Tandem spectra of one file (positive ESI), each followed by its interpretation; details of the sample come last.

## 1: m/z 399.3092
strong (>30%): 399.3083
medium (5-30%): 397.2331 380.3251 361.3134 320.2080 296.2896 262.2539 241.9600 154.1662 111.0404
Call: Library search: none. No formula scored well. Retention 8.0 min.

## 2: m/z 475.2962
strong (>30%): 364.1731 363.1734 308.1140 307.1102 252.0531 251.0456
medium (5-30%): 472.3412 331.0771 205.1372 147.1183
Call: Assigned ions: 363.1734 C20H28O4P+, 307.1102 C16H20O4P+, 251.0456 C12H12O4P+. Tentative composition C28H44O4P+. Retention 8.7 min.

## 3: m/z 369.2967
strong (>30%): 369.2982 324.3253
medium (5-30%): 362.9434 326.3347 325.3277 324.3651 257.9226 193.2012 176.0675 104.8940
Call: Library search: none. No formula scored well. Retention 8.7 min.

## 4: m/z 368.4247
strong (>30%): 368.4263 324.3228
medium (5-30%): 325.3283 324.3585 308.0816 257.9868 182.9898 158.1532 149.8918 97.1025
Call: Tentative composition C25H54N+. Retention 9.4 min.

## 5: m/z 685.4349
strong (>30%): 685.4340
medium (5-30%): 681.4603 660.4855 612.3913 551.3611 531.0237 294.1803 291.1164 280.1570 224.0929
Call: Tentative composition C42H63NaO4P+. Another ion of the same compound would help confirm this. Retention 9.7 min.

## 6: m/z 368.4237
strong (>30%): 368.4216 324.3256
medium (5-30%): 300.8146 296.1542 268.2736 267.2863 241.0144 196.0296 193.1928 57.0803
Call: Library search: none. No formula scored well. Retention 9.7 min.

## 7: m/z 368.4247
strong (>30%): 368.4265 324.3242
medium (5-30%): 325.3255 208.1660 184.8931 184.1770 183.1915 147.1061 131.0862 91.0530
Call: Tentative composition C25H54N+. This scan alone may not settle the call. Retention 9.8 min.

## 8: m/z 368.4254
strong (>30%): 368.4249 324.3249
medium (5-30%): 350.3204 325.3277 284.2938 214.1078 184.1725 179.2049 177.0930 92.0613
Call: Tentative composition C25H54N+. This scan alone may not settle the call. Retention 10.5 min.

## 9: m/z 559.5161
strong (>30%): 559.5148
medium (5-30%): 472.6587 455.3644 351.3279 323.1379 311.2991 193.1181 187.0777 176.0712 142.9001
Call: Tentative composition C34H68N2NaO2+. Another ion of the same compound would help confirm this. Retention 10.7 min.

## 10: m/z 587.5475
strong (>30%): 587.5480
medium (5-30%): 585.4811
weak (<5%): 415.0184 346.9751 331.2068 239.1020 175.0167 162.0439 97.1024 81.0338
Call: Tentative composition C36H72N2NaO2+. Another ion of the same compound would help confirm this. Retention 10.9 min.

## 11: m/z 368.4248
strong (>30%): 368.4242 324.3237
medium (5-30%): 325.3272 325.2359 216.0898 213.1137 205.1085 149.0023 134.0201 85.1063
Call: Tentative composition C25H54N+. This scan alone may not settle the call. Retention 11.0 min.

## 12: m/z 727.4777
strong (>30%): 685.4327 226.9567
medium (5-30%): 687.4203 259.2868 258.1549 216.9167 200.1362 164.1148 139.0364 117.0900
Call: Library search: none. No formula scored well. Losses from the precursor: C3H6 to 685.4327. Retention 11.7 min.

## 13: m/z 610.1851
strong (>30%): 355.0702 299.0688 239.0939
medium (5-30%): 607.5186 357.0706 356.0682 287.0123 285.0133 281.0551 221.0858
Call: Likely siloxane background ion. This scan alone may not settle the call. Retention 12.9 min.

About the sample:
Sample origin: Mus musculus
Mass spectrometer: maXis
Study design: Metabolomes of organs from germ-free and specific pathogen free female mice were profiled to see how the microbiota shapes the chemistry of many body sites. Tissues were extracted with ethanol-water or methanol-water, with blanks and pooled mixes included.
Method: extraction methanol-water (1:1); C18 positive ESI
Health: healthy
Extract: methanol-water (1:1)
Sex: female
Genotype: germ free
Project: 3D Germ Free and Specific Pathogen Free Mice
